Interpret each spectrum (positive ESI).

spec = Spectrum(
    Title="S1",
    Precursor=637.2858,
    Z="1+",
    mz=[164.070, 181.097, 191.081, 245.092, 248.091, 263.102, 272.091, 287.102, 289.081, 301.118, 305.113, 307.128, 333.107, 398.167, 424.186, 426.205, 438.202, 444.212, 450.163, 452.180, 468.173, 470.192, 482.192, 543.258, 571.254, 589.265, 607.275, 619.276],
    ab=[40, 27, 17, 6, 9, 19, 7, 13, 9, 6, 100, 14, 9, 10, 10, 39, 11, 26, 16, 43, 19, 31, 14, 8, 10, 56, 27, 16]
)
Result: Ion C33H41N4O9+, likely [M+H]+ of C33H40N4O9; structure open. A better scan would help confirm this. Eluted at 304 s.
Peak formulas, by exact mass: 164.070: C9H10NO2+ | 181.097: C9H13N2O2+ | 191.081: C10H11N2O2+ | 245.092: C13H13N2O3+ | 248.091: C13H14NO4+ | 263.102: C13H15N2O4+ | 272.091: C15H14NO4+ | 287.102: C15H15N2O4+ | 289.081: C14H13N2O5+ | 301.118: C16H17N2O4+ | 305.113: C15H17N2O5+ | 307.128: C15H19N2O5+ | 333.107: C16H17N2O6+ | 424.186: C23H26N3O5+ | 438.202: C24H28N3O5+ | 444.212: C23H30N3O6+ | 450.163: C21H26N2O9+• | 452.180: C24H26N3O6+ | 470.192: C24H28N3O7+ | 482.192: C25H28N3O7+ | 543.258: C30H39O9+ (C3H2N4 lost) | 571.254: C32H35N4O6+ (CH6O3 lost) | 589.265: C32H37N4O7+ (CH4O2 lost) | 607.275: C32H39N4O8+ (CH2O lost) | 619.276: C33H39N4O8+ (H2O lost)

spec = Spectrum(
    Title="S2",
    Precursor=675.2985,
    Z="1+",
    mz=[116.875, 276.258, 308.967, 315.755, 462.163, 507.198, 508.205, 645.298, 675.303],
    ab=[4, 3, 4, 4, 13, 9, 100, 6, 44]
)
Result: Ion formula probably C33H48NaO13+. This ion alone may not settle the call. Eluted at 311 s.

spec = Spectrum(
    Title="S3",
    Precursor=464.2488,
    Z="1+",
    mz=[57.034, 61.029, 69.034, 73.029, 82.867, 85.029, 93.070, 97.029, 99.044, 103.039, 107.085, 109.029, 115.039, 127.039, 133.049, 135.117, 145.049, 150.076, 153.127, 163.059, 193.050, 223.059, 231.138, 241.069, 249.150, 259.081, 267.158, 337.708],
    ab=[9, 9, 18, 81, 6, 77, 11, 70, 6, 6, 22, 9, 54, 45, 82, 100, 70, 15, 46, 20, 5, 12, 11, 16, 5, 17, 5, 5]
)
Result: [M+NH4]+ of C21H34O10; a weak lead is CC1(C)C2C=C(COC3OC(COC4OCC(O)(CO)C4O)C(O)C(O)C3O)CC1C2 or something close to it. Likely class: Prenol lipids. Eluted at 311 s.
Candidates for C21H34O10 [M+NH4]+, with the chance of each: CC1(C)C2CC=C(COC3OC(COC4OCC(O)(CO)C4O)C(O)C(O)C3O)C1C2 0.07 | CC1(C)C2CC=C(COC3OC(COC4OC(CO)C(O)C4O)C(O)C(O)C3O)C1C2 0.06 | CC1(C)C2C=C(COC3OC(COC4OCC(O)(CO)C4O)C(O)C(O)C3O)CC1C2 0.06 | CC1(C)C2CC=C(COC3OC(COC4OCC(O)C(O)C4O)C(O)C(O)C3O)C1C2 0.05 | something else 0.76
Peak formulas, by exact mass: 57.034: C3H5O+ | 61.029: C2H5O2+ | 69.034: C4H5O+ | 73.029: C3H5O2+ | 85.029: C4H5O2+ | 93.070: C7H9+ | 97.029: C5H5O2+ | 99.044: C5H7O2+ | 103.039: C4H7O3+ | 107.085: C8H11+ | 109.029: C6H5O2+ | 115.039: C5H7O3+ | 127.039: C6H7O3+ | 133.049: C5H9O4+ | 135.117: C10H15+ | 145.049: C6H9O4+ | 150.076: C5H12NO4+ | 153.127: C10H17O+ | 163.059: C6H11O5+ | 193.050: C10H9O4+ | 223.059: C11H11O5+ | 231.138: C15H19O2+ | 259.081: C11H15O7+

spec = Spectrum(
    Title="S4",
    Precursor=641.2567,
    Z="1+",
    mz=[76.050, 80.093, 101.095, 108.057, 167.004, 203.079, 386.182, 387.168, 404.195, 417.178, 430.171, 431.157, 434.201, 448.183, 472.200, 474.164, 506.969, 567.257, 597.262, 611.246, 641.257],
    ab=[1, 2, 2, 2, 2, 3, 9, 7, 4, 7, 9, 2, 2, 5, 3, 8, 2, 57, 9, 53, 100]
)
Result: Ion formula probably C32H42NaO12+. A better scan would help confirm this. Eluted at 313 s.
Peak formulas, by exact mass: 567.257: C30H40NaO9+ (C2H2O3 lost) | 611.246: C31H40NaO11+ (CH2O lost) | 641.257: C32H42NaO12+ (precursor)

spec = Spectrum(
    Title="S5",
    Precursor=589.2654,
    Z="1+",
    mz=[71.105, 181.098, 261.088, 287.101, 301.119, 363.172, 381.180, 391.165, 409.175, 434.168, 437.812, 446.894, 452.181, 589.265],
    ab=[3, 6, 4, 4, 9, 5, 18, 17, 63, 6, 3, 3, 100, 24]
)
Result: Ion C32H37N4O7+, likely [M+H]+ of C32H36N4O7; structure open. Eluted at 315 s.
Peak formulas, by exact mass: 181.098: C9H13N2O2+ | 261.088: C13H13N2O4+ | 301.119: C16H17N2O4+ | 381.180: C22H25N2O4+ | 391.165: C23H23N2O4+ | 409.175: C23H25N2O5+ | 452.181: C24H26N3O6+ | 589.265: C32H37N4O7+ (precursor)

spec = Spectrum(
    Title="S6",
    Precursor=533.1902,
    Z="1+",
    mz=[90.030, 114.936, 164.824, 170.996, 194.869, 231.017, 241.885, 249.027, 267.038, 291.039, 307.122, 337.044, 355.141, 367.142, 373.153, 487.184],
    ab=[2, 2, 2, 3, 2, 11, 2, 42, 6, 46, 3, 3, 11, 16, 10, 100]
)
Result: Precursor loses CH2O2 to 487.184. No formula scored well. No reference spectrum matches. Eluted at 318 s.

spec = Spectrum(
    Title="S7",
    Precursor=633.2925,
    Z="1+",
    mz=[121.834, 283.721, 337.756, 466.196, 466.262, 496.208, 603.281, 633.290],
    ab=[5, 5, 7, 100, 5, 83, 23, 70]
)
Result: Ion formula probably C33H45O12+. A better scan would help confirm this. Eluted at 318 s.
Peak formulas, by exact mass: 496.208: C28H32O8+• | 603.281: C32H43O11+ (CH2O lost) | 633.290: C33H45O12+ (precursor)

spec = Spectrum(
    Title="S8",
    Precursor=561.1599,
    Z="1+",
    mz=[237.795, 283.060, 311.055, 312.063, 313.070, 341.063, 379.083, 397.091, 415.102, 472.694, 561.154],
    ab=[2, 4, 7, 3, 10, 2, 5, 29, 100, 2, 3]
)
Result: Ion C27H29O13+, likely [M+H]+ of C27H28O13; structure open. Likely class: Flavonoids. Eluted at 319 s.
Candidates for C27H28O13 [M+H]+, with the chance of each: Apimaysin, CC1OC(c2c(O)cc3oc(-c4ccc(O)cc4)cc(=O)c3c2O)C(OC2OC(C)C(O)C(O)C2O)C(O)C1=O 0.30 | CC1OC(c2c(O)cc(O)c3c(=O)cc(-c4ccc(O)cc4)oc23)C(OC2OC(C)C(O)C(O)C2O)C(=O)C1O 0.24 | something else 0.46
Peak formulas, by exact mass: 283.060: C16H11O5+ | 311.055: C17H11O6+ | 313.070: C17H13O6+ | 397.091: C21H17O8+ | 415.102: C21H19O9+ | 561.154: C27H29O13+ (precursor)

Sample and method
Organism: Podocarpus macrophyllus
MS platform: Orbitrap Fusion
Material: flower
Setting: botanical garden, adult live plants
Project: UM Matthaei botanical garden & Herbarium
